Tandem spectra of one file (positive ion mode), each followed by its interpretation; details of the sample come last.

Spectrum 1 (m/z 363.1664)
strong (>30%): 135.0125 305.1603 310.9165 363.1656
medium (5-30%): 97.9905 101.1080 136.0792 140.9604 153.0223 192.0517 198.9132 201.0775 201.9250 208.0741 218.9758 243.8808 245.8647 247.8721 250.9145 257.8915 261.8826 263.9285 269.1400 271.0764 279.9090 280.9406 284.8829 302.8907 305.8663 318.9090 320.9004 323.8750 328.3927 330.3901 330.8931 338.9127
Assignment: Unassigned. RT 179 s.

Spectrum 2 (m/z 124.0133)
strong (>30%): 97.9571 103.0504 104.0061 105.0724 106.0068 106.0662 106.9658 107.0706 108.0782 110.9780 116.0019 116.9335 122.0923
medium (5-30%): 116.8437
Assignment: Mass differences fit HF to 104.0061. RT 177 s.

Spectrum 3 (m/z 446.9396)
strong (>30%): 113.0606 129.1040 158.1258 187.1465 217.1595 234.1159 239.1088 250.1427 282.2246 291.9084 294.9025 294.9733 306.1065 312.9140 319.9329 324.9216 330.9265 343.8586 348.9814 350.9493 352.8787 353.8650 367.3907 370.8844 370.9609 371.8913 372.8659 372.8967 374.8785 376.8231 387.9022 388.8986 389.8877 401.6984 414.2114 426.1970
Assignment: Reads as inorganic or metal-containing ion. RT 181 s.

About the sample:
Organism: Homo sapiens
MS platform: maXis
Preparation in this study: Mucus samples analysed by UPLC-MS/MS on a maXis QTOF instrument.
Material: sinus mucus
Title: CF sinusitis samples
